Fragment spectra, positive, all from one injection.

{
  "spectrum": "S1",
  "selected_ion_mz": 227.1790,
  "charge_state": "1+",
  "peaks": [[227.179, 100, "C17H23+ (precursor)"], [224.124, 25], [215.119, 23], [206.114, 8], [185.133, 9, "C14H17+"], [171.117, 9, "C13H15+"], [159.116, 8, "C12H15+"], [157.102, 6, "C12H13+"], [133.101, 6, "C10H13+"], [131.085, 8, "C10H11+"], [129.070, 5, "C10H9+"], [119.085, 9, "C9H11+"], [109.101, 5, "C8H13+"], [105.070, 5, "C8H9+"], [95.086, 20, "C7H11+"], [93.070, 6, "C7H9+"], [81.070, 10, "C6H9+"], [56.965, 9]]
}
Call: The ion is C17H23+. A better scan would help confirm this. RT = 4.7 min

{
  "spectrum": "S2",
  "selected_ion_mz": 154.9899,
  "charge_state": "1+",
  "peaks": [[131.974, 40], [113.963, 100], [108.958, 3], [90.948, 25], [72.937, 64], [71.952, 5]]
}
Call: Likely inorganic or metal-containing ion. RT = 4.7 min

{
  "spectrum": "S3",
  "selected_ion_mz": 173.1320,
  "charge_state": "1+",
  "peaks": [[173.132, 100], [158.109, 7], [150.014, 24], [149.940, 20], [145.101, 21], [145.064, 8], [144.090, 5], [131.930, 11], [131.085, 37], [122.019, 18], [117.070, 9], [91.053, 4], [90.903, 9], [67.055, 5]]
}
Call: The ion is C13H17+. RT = 4.7 min

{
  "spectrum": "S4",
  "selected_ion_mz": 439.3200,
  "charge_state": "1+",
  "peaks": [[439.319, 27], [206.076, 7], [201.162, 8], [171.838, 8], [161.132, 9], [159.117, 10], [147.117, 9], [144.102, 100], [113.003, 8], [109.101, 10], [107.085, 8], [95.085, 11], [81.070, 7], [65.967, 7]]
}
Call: The ion is C29H43O3+. A better scan would help confirm this. RT = 4.8 min

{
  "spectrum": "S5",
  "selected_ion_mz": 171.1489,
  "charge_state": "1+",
  "peaks": [[171.149, 100, "C9H19N2O+ (precursor)"], [156.093, 9], [148.977, 46], [143.085, 4], [130.966, 28], [125.961, 16], [107.950, 4], [97.101, 4, "C7H13+"], [89.940, 7], [89.071, 88, "C3H9N2O+"], [88.952, 6], [83.085, 18, "C6H11+"], [72.937, 7], [72.045, 65, "C3H6NO+"], [55.055, 9, "C4H7+"]]
}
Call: Tentatively 3-Cyclohexyl-1,1-dimethylurea, CN(C)C(=O)NC1CCCCC1 (C9H18N2O, [M+H]+). RT = 4.8 min.
Possible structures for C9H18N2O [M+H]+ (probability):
- 3-Cyclohexyl-1,1-dimethylurea, CN(C)C(=O)NC1CCCCC1, p=0.59
- not listed, p=0.41

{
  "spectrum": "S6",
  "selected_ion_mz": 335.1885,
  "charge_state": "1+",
  "peaks": [[335.188, 100, "C19H28ClN2O+ (precursor)"], [317.178, 66, "C19H26ClN2+"], [107.954, 5], [60.045, 8, "C2H6NO+"], [56.965, 5]]
}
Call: Tentative composition C19H28ClN2O+. RT = 4.8 min

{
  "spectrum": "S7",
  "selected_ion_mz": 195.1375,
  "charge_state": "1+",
  "peaks": [[195.137, 29, "C12H19O2+ (precursor)"], [167.143, 52, "C11H19O+"], [149.132, 54, "C11H17+"], [139.075, 22, "C8H11O2+"], [135.117, 17, "C10H15+"], [135.044, 46], [131.974, 51], [125.096, 32, "C8H13O+"], [113.964, 100], [111.080, 51, "C7H11O+"], [109.101, 100, "C8H13+"], [107.085, 22, "C8H11+"], [95.085, 39, "C7H11+"], [93.070, 19, "C7H9+"], [72.937, 23], [71.952, 20], [67.054, 23, "C5H7+"], [57.070, 66, "C4H9+"]]
}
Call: Ion C12H19O2+, likely [M+H]+ of C12H18O2; structure open. RT = 4.8 min

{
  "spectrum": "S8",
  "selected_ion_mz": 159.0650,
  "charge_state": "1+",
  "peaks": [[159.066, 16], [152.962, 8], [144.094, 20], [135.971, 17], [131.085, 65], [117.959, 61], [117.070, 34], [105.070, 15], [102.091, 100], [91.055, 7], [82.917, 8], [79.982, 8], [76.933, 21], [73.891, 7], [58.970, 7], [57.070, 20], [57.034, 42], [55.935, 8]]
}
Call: Likely inorganic or metal-containing ion. A better scan would help confirm this. RT = 4.8 min

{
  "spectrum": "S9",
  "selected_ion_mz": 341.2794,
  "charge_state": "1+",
  "peaks": [[341.280, 100, "C19H37N2O3+ (precursor)"], [199.148, 7], [185.129, 12, "C9H17N2O2+"], [112.926, 7], [92.937, 6], [81.070, 13, "C6H9+"], [69.070, 5, "C5H9+"], [67.055, 9, "C5H7+"], [57.070, 6, "C4H9+"]]
}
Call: Tentative composition C19H37N2O3+. A better scan would help confirm this. RT = 4.8 min

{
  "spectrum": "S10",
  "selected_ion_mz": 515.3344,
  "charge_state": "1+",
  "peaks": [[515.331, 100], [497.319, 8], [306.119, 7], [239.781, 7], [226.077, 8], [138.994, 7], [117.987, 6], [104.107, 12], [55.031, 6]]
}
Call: Tentative composition C29H48NaO6+. A better scan would help confirm this. RT = 4.8 min

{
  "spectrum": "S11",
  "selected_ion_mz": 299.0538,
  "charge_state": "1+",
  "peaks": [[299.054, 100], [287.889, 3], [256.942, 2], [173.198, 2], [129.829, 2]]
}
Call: Likely inorganic or metal-containing ion. RT = 4.9 min

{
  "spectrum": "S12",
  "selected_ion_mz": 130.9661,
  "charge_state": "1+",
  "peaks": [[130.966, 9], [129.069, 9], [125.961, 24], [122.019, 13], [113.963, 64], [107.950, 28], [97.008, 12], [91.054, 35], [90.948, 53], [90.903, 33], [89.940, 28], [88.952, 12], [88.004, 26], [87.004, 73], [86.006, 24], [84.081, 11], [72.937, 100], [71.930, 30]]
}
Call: Likely inorganic or metal-containing ion. RT = 4.9 min

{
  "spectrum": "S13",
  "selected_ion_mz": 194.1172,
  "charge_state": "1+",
  "peaks": [[194.117, 100, "C11H16NO2+ (precursor)"], [135.044, 69, "C8H7O2+"], [111.968, 3], [107.049, 3, "C7H7O+"], [71.952, 6], [58.065, 17, "C3H8N+"]]
}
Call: [M]+ of C11H16NO2; a weak lead is (4-carboxyphenyl)methyl-trimethylazanium, C[N+](C)(C)Cc1ccc(C(=O)O)cc1 or something close to it. RT = 4.9 min.
Possible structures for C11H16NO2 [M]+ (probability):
- (4-carboxyphenyl)methyl-trimethylazanium, C[N+](C)(C)Cc1ccc(C(=O)O)cc1, p=0.49
- (3-carboxyphenyl)methyl-trimethylazanium, C[N+](C)(C)Cc1cccc(C(=O)O)c1, p=0.06
- not listed, p=0.45

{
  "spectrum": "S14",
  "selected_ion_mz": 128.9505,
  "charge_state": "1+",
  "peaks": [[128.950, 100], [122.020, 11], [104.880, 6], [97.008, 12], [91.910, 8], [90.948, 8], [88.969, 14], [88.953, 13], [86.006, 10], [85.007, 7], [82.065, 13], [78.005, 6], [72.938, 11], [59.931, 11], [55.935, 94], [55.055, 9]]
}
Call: Likely inorganic or metal-containing ion. RT = 4.9 min

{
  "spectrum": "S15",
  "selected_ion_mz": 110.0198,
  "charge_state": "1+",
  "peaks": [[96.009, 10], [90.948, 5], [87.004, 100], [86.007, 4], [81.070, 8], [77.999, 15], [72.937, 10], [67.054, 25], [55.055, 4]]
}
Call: No annotation. RT = 4.9 min

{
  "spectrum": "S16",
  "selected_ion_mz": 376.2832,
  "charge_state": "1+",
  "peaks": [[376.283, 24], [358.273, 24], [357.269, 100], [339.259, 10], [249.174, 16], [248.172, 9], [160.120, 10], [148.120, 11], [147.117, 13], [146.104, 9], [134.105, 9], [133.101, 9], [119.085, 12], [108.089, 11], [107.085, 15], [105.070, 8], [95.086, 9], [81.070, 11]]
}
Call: Tentative composition C23H38NO3+. A better scan would help confirm this. RT = 4.9 min

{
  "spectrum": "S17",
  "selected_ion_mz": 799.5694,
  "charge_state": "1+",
  "peaks": [[374.279, 5], [373.273, 47, "C24H37O3+"], [356.266, 12], [355.263, 100, "C24H35O2+"], [337.252, 6, "C24H33O+"], [319.242, 4], [245.153, 5, "C16H21O2+"], [213.163, 4, "C16H21+"], [199.147, 3], [159.117, 4, "C12H15+"], [107.085, 3]]
}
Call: Tentative composition C48H79O9+. This ion alone may not settle the call. RT = 4.9 min

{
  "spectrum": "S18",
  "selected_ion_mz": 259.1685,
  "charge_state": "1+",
  "peaks": [[259.169, 38, "C17H23O2+ (precursor)"], [241.159, 9, "C17H21O+"], [224.124, 100], [215.119, 34], [213.164, 20, "C16H21+"], [199.148, 21, "C15H19+"], [197.133, 7, "C15H17+"], [196.093, 11], [183.085, 8], [171.116, 15, "C13H15+"], [169.070, 10], [159.117, 69, "C12H15+"], [158.109, 7], [157.101, 9, "C12H13+"], [145.101, 15, "C11H13+"], [131.085, 11, "C10H11+"], [101.060, 17, "C5H9O2+"], [55.055, 13, "C4H7+"]]
}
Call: The ion is C17H23O2+. RT = 5.0 min

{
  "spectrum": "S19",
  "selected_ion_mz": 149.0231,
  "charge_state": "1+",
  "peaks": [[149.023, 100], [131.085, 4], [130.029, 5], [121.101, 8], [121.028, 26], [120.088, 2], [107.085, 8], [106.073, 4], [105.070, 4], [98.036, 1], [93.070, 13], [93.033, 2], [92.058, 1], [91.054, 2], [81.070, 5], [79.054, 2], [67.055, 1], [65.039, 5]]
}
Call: The ion is C8H5O3+. RT = 5.0 min

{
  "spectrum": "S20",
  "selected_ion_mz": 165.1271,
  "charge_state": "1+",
  "peaks": [[165.127, 79, "C11H17O+ (precursor)"], [147.116, 53, "C11H15+"], [142.967, 100], [123.080, 5, "C8H11O+"], [121.101, 24, "C9H13+"], [119.086, 20, "C9H11+"], [115.964, 13], [109.065, 13, "C7H9O+"], [107.085, 10, "C8H11+"], [105.070, 25, "C8H9+"], [97.064, 5, "C6H9O+"], [95.085, 12, "C7H11+"], [93.070, 17, "C7H9+"], [91.054, 13, "C7H7+"], [83.930, 5], [81.070, 22, "C6H9+"], [79.054, 10, "C6H7+"], [67.054, 5, "C5H7+"]]
}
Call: The ion is C11H17O+. RT = 5.0 min

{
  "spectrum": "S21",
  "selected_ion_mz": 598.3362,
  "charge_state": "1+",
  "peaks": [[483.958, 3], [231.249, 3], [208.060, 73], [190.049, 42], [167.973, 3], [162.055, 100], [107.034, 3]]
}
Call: Ranked ion formulas (unconfirmed): C34H48NO8+, score 0.60. Under C34H48NO8+: peaks explained: 208.060 C10H10NO4+, 190.049 C10H8NO3+, 162.055 C9H8NO2+. RT = 5.2 min

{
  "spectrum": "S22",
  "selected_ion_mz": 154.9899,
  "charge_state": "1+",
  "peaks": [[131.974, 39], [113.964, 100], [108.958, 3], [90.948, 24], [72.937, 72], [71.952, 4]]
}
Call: Likely inorganic or metal-containing ion. RT = 5.2 min

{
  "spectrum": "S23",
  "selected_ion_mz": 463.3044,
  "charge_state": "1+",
  "peaks": [[463.307, 11, "C27H43O6+ (precursor)"], [427.286, 4], [341.827, 3], [289.215, 26, "C19H29O2+"], [272.209, 10], [271.205, 100, "C19H27O+"], [253.194, 42, "C19H25+"], [173.133, 4], [159.117, 11, "C12H15+"], [147.117, 6, "C11H15+"], [145.101, 11, "C11H13+"], [135.117, 3], [107.086, 5, "C8H11+"], [99.044, 3], [91.912, 3]]
}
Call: Ion C27H43O6+, likely [M+H]+ of C27H42O6; structure open. RT = 5.2 min

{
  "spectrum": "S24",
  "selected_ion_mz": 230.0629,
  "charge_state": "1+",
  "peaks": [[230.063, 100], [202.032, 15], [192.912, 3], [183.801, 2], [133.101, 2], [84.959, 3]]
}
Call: Losses from the precursor: C2H4 to 202.032. Ranked ion formulas (unconfirmed): C13H12NOS+, score 0.17. RT = 5.2 min

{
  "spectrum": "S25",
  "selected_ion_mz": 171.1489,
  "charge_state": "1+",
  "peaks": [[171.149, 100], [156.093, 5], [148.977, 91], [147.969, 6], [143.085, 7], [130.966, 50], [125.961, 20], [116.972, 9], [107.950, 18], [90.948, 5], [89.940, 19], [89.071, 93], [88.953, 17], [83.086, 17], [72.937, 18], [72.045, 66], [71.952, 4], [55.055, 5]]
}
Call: Tentatively 3-Cyclohexyl-1,1-dimethylurea, CN(C)C(=O)NC1CCCCC1 (C9H18N2O, [M+H]+). RT = 5.3 min

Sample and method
Source: Mus musculus
Acquired on: Q Exactive
Study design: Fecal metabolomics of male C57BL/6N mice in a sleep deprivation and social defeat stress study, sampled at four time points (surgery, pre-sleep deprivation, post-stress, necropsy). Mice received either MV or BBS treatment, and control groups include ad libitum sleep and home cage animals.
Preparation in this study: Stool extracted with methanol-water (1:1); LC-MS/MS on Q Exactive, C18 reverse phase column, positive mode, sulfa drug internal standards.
Latitude and longitude as deposited: 42.06 N, 87.67 W
Material: stool
Sleep: ad libitum
Extract: methanol-water (1:1)
Time: necropsy
Method: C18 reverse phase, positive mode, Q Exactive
Treatment: MV
Strain: C57BL/6N
Title: ONR Primary - Stool
